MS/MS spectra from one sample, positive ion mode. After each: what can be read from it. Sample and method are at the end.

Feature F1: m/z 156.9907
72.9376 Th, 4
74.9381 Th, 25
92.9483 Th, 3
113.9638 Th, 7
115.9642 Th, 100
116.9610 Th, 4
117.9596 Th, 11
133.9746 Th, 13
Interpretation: Reads as inorganic or metal-containing ion. Retention time: 47.7 min.

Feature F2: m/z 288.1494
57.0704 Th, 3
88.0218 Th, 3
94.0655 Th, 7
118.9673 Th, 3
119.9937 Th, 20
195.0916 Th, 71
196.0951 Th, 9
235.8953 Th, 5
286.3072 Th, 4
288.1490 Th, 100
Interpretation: [M+H]+ of C19H17N3; a weak lead is Triphenylguanidine, c1ccc(N=C(Nc2ccccc2)Nc2ccccc2)cc1 or something close to it. Retention time: 47.7 min.
Ranked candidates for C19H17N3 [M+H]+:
  Triphenylguanidine, c1ccc(N=C(Nc2ccccc2)Nc2ccccc2)cc1, p=35%
  C.I. Basic Red 9, N=C1C=CC(=C(c2ccc(N)cc2)c2ccc(N)cc2)C=C1, p=3%
  none of these, p=62%
Assigned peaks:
  288.1490: precursor
  195.0916: C13H11N2+
  94.0655: C6H8N+

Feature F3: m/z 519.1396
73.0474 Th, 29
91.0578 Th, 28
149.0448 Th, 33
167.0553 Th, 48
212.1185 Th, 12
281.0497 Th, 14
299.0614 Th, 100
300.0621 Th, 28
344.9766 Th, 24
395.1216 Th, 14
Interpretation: Small ions: 149.0448 C5H9O5+. Retention time: 47.7 min.

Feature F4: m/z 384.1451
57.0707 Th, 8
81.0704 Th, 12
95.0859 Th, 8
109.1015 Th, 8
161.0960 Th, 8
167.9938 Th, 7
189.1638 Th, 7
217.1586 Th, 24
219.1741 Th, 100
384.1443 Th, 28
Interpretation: Candidate ion formulas, none certain: C22H26NOS2+ 0.76. The first would be C22H25NOS2 as [M+H]+. If C22H26NOS2+: main product ions: 217.1586 C15H21O+, 189.1638 C14H21+, 167.9938 C7H6NS2+, 161.0960 C11H13O+, 109.1015 C8H13+, 95.0859 C7H11+, 81.0704 C6H9+, 57.0707 C4H9+. Retention time: 47.7 min.

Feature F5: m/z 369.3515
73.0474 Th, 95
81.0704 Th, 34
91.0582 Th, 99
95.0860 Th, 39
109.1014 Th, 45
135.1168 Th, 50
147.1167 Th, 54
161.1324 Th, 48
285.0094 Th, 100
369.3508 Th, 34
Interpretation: Composition C27H45+; not identified further. A better scan would help confirm this. Retention time: 47.7 min.
Assigned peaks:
  369.3508: precursor
  161.1324: C12H17+
  147.1167: C11H15+
  135.1168: C10H15+
  109.1014: C8H13+
  95.0860: C7H11+
  81.0704: C6H9+

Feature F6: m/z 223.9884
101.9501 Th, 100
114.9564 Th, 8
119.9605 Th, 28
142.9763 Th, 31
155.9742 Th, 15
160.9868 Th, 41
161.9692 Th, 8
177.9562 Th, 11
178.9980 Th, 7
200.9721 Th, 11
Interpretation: Reads as inorganic or metal-containing ion. Retention time: 47.8 min.

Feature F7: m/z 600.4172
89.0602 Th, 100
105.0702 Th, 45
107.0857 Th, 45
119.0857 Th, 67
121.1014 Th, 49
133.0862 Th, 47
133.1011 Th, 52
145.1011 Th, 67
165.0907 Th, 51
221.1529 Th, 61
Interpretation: Small ions: 145.1011 C11H13+, 133.1011 C10H13+, 133.0862 C6H13O3+, 121.1014 C9H13+, 119.0857 C9H11+, 107.0857 C8H11+, 105.0702 C8H9+, 89.0602 C4H9O2+. Retention time: 47.8 min.

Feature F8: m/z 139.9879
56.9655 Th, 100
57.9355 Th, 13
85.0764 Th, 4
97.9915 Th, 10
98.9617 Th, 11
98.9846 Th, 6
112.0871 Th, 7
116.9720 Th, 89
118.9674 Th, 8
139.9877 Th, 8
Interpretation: Reads as inorganic or metal-containing ion. Retention time: 47.8 min.

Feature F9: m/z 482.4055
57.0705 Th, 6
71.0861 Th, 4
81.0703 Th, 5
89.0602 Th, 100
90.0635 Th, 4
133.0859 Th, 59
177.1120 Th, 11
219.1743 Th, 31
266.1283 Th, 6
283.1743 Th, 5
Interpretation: Ion C25H56NO7+, likely [M+NH4]+ of C25H52O7; structure open. Retention time: 47.8 min.
Ranked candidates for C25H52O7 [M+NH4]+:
  CCCCCCCCCCCCCOCCOCCOCCOCCOCCOCCO, p=14%
  CCCCCCCCCCCC(C)OCCOCCOCCOCCOCCOCCO (in silico), p=8%
  none of these, p=78%
Assigned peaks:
  219.1743: C15H23O+
  81.0703: C6H9+
  57.0705: C4H9+

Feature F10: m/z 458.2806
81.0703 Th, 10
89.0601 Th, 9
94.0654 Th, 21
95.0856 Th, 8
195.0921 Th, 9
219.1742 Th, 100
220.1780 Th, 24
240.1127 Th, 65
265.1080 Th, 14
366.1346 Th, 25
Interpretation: Small ions: 95.0856 C7H11+, 94.0654 C6H8N+, 89.0601 C4H9O2+, 81.0703 C6H9+. Retention time: 47.8 min.

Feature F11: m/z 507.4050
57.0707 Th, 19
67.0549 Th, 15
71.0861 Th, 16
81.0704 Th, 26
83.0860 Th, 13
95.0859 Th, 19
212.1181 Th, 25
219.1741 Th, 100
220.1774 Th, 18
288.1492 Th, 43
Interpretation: Small ions: 95.0859 C7H11+, 83.0860 C6H11+, 81.0704 C6H9+, 71.0861 C5H11+. Retention time: 47.8 min.

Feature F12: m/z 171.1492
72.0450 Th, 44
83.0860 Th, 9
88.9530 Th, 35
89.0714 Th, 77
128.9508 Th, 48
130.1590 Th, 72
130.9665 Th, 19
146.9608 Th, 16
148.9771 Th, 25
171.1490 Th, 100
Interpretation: Ion C9H19N2O+, likely [M+H]+ of C9H18N2O; structure open. Retention time: 47.9 min.

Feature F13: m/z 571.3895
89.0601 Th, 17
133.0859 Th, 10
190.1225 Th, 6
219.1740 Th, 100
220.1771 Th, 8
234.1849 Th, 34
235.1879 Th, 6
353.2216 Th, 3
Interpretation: Small ions: 133.0859 C6H13O3+, 89.0601 C4H9O2+. Retention time: 47.9 min.

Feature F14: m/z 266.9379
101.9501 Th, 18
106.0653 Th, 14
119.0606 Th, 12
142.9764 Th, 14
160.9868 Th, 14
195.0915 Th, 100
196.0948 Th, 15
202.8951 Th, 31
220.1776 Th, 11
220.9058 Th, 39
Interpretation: No confident match or formula. Retention time: 47.9 min.

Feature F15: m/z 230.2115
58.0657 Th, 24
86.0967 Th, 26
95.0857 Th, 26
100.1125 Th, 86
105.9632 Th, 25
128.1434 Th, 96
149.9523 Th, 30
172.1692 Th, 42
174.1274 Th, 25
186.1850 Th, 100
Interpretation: Ion formula probably C13H28NO2+. Retention time: 47.9 min.
Assigned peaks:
  186.1850: C11H24NO+
  172.1692: C10H22NO+
  128.1434: C8H18N+
  100.1125: C6H14N+
  95.0857: C7H11+
  86.0967: C5H12N+
  58.0657: C3H8N+

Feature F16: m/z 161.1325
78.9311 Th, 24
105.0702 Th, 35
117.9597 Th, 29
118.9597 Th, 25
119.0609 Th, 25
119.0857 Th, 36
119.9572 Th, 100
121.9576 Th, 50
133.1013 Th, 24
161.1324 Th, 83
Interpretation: Composition C12H17+; not identified further. May be an in-source fragment. Much of the strong signal is not assigned to this ion. Retention time: 47.9 min.

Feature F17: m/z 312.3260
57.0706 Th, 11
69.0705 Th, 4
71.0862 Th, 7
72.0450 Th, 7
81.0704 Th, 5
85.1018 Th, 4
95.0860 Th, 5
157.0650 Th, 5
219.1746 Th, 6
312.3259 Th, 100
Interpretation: Ion C20H42NO+, likely [M+H]+ of C20H41NO; structure open. Retention time: 47.9 min.
Assigned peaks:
  312.3259: precursor
  95.0860: C7H11+
  85.1018: C6H13+
  81.0704: C6H9+
  72.0450: C3H6NO+
  71.0862: C5H11+
  69.0705: C5H9+
  57.0706: C4H9+

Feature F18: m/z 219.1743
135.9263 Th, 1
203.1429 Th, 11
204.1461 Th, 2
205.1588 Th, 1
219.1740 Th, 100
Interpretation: Ion C15H23O+, likely [M+H]+ of C15H22O; structure open. Retention time: 48.0 min.
Ranked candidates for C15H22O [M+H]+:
  3,4,4a,8,8-pentamethyl-6,7-dihydro-5H-naphthalen-2-one, CC1=C(C)C2(C)CCCC(C)(C)C2=CC1=O, p=10%
  2,2,3,4,5,6,7-heptamethyl-4H-1-benzofuran, CC1=C2OC(C)(C)C(C)=C2C(C)C(C)=C1C, p=4%
  none of these, p=86%
Assigned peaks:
  219.1740: precursor
  205.1588: C14H21O+
  203.1429: C14H19O+

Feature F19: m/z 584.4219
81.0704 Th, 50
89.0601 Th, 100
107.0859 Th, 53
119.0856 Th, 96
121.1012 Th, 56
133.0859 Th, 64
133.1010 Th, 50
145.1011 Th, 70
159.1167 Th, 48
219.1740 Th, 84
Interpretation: Small ions: 159.1167 C12H15+, 145.1011 C11H13+, 133.1010 C10H13+, 133.0859 C6H13O3+, 121.1012 C9H13+, 119.0856 C9H11+, 107.0859 C8H11+, 89.0601 C4H9O2+, 81.0704 C6H9+. Retention time: 48.0 min.

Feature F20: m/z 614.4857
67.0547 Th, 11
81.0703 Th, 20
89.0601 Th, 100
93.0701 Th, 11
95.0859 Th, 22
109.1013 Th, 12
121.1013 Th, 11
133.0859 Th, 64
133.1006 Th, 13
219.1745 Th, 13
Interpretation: Small ions: 133.0859 C6H13O3+, 121.1013 C9H13+, 109.1013 C8H13+, 95.0859 C7H11+, 93.0701 C7H9+, 89.0601 C4H9O2+, 81.0703 C6H9+, 67.0547 C5H7+. Retention time: 48.1 min.

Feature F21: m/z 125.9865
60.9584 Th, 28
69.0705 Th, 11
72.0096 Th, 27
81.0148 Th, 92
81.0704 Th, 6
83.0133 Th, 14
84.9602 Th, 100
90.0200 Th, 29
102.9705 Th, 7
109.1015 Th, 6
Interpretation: No annotation. Retention time: 48.1 min.

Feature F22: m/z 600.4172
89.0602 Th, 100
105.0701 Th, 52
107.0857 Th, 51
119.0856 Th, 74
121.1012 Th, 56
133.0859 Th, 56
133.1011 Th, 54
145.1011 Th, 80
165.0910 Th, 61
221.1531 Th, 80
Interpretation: Small ions: 145.1011 C11H13+, 133.1011 C10H13+, 133.0859 C6H13O3+, 121.1012 C9H13+, 119.0856 C9H11+, 107.0857 C8H11+, 105.0701 C8H9+, 89.0602 C4H9O2+. Retention time: 48.1 min.

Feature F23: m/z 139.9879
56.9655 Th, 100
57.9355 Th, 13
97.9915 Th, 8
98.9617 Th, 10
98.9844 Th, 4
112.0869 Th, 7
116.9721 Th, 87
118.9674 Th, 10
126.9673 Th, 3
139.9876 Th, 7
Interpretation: Reads as inorganic or metal-containing ion. Retention time: 48.2 min.

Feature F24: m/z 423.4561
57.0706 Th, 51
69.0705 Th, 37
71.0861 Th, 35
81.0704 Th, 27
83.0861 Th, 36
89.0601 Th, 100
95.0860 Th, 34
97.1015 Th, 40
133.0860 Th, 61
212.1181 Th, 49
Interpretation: Ion C29H59O+, likely [M+H]+ of C29H58O; structure open. Retention time: 48.2 min.
Assigned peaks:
  97.1015: C7H13+
  95.0860: C7H11+
  83.0861: C6H11+
  81.0704: C6H9+
  71.0861: C5H11+
  69.0705: C5H9+
  57.0706: C4H9+

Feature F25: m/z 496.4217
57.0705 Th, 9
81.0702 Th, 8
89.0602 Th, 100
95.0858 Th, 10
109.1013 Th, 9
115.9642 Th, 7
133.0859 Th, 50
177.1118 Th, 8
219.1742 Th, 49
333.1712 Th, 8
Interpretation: Small ions: 133.0859 C6H13O3+, 109.1013 C8H13+, 95.0858 C7H11+, 89.0602 C4H9O2+, 81.0702 C6H9+. Retention time: 48.2 min.

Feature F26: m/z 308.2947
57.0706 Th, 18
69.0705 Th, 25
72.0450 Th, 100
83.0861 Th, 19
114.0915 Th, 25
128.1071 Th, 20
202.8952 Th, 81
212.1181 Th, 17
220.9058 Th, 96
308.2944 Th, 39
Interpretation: A weak lead: FA 18:2 amide of dimethylamine, C20H37NO, [M+H]+. Retention time: 48.2 min.
Assigned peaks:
  308.2944: precursor
  128.1071: C7H14NO+
  114.0915: C6H12NO+
  83.0861: C6H11+
  72.0450: C3H6NO+
  69.0705: C5H9+
  57.0706: C4H9+

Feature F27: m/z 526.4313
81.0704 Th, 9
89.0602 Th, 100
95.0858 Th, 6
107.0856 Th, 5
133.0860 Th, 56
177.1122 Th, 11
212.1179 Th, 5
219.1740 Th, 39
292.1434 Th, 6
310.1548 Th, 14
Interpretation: Ion formula probably C27H60NO8+. The call may need more than this one scan. Retention time: 48.2 min.
Ranked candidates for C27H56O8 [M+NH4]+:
  CCCCCCCCCCCCCOCCOCCOCCOCCOCCOCCOCCO, p=13%
  CC(C)CCCCCCCCCCOCCOCCOCCOCCOCCOCCOCCO, p=10%
  none of these, p=77%
Assigned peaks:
  219.1740: C15H23O+
  107.0856: C8H11+
  95.0858: C7H11+
  81.0704: C6H9+

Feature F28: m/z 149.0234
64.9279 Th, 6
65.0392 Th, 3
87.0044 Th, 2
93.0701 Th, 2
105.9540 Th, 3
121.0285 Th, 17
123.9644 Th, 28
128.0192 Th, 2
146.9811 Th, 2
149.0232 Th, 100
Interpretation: Ion formula probably C8H5O3+. May be an in-source fragment. Retention time: 48.2 min.

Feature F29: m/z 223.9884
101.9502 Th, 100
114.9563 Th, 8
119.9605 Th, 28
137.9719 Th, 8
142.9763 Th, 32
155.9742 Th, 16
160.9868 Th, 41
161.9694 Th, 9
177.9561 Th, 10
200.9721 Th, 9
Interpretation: Reads as inorganic or metal-containing ion. Retention time: 48.2 min.

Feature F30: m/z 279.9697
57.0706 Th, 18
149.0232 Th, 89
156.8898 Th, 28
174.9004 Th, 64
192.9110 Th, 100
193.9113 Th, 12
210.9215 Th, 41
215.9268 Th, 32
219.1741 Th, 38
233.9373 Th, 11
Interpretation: No annotation. Retention time: 48.2 min.

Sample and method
Source: Nelumbo nucifera
Acquired on: Q Exactive
Study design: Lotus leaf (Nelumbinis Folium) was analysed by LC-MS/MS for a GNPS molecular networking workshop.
Material: leaf
Method: Q Exactive
Study: Workshop molecular network
